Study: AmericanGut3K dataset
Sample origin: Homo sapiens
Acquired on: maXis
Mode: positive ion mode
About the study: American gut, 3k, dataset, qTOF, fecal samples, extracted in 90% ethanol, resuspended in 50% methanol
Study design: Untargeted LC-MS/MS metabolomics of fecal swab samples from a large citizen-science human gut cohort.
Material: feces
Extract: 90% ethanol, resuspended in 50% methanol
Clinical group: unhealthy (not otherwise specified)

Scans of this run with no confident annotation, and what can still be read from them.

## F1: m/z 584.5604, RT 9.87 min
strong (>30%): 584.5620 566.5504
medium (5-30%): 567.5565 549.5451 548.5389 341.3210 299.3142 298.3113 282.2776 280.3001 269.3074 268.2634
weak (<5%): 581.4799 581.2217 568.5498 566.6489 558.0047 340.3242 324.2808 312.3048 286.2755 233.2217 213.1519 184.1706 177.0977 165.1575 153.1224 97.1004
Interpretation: Precursor loses 2 H2O to 548.5389. By mass alone: 97.1004 C7H13+.

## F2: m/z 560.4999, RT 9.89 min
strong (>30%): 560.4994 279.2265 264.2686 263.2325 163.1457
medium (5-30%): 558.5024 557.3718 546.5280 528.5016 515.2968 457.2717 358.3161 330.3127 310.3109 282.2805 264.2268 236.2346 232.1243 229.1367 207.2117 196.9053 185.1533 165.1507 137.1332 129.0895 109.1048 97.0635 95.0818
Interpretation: Composition C36H66NO3+; not identified further. This scan alone may not settle the call.

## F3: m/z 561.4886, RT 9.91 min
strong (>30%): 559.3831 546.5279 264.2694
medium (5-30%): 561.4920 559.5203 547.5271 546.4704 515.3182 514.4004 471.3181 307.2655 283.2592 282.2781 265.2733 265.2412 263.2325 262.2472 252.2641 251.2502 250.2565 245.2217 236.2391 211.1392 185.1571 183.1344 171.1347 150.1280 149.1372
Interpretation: Tentative composition C36H65O4+. This scan alone may not settle the call. Some main peaks are unassigned, so the spectrum may be mixed.

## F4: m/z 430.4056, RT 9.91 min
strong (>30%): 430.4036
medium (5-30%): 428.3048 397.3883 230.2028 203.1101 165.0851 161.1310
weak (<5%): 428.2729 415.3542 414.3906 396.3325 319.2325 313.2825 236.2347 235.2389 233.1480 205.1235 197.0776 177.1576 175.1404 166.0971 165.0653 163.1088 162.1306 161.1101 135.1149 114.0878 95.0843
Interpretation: Tentative composition C29H52NO+. This scan alone may not settle the call.

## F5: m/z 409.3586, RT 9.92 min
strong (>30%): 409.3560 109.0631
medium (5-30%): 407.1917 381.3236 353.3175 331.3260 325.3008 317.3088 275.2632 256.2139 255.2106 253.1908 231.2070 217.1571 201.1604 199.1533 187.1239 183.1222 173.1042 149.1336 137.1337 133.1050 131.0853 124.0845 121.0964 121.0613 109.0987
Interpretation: Precursor loses C2H4 to 381.3236. By mass alone: 131.0853 C10H11+.

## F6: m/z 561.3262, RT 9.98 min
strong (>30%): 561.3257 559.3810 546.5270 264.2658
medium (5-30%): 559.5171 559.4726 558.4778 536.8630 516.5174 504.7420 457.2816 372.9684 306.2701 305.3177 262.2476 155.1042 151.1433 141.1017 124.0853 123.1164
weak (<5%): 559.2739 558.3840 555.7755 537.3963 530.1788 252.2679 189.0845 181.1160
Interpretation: By mass alone: 141.1017 C7H13N2O+, 123.1164 C9H15+.

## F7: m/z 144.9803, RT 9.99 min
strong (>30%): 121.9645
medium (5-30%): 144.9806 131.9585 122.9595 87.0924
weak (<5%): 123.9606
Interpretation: Tentative composition C2H7ClO3P+. This scan alone may not settle the call. Some main peaks are unassigned, so the spectrum may be mixed.

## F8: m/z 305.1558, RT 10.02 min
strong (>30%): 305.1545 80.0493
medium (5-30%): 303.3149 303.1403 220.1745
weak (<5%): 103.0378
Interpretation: By mass alone: 103.0378 C4H7O3+, 80.0493 C5H6N+.

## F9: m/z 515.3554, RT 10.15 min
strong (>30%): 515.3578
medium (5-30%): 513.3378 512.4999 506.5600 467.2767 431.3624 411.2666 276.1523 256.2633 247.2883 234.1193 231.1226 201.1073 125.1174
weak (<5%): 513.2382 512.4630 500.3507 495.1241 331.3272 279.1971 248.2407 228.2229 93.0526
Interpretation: Tentative composition C28H51O8+. This scan alone may not settle the call.

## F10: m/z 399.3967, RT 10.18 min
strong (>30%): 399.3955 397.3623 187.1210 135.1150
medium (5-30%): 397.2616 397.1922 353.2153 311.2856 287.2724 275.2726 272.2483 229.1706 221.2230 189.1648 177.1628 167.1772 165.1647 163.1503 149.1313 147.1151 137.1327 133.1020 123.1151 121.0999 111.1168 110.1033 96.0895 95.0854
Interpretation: Tentative composition C29H51+. This scan alone may not settle the call.

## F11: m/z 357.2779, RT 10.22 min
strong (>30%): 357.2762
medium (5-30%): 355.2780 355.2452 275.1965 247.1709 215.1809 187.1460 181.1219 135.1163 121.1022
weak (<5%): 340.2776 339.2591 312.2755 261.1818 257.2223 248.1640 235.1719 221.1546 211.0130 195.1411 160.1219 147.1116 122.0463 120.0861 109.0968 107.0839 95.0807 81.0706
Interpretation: Composition C24H37O2+; not identified further.

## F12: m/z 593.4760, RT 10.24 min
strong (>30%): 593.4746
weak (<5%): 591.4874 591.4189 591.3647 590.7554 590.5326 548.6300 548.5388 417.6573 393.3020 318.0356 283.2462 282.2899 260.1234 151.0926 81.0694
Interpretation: Tentative composition C36H65O6+. This scan alone may not settle the call.

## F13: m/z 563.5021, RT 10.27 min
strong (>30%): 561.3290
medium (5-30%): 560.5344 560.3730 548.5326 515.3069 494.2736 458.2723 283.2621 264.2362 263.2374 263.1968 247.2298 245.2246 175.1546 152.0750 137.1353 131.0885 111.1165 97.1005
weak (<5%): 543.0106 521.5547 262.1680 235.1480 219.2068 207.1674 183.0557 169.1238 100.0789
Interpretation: Tentative composition C36H67O4+. Some main peaks are unassigned, so the spectrum may be mixed.

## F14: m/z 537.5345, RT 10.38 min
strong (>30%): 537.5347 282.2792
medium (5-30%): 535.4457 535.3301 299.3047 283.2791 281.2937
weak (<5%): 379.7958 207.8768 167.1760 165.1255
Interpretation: Composition C34H69N2O2+; not identified further. This scan alone may not settle the call.

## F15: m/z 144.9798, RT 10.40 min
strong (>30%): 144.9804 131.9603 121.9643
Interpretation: Likely inorganic or metal-containing ion. This scan alone may not settle the call. Estimated probability 0.57.

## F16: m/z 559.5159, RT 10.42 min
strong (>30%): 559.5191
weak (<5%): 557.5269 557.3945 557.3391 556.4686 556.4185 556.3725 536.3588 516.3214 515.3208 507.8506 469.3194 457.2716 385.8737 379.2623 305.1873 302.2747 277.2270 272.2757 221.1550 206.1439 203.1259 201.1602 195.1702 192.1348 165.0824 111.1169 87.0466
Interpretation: By mass alone: 111.1169 C8H15+.

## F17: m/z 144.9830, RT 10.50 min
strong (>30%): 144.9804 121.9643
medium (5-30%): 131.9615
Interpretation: Likely chromium adduct ion: CrC2H7NO3+. Estimated probability 0.86.
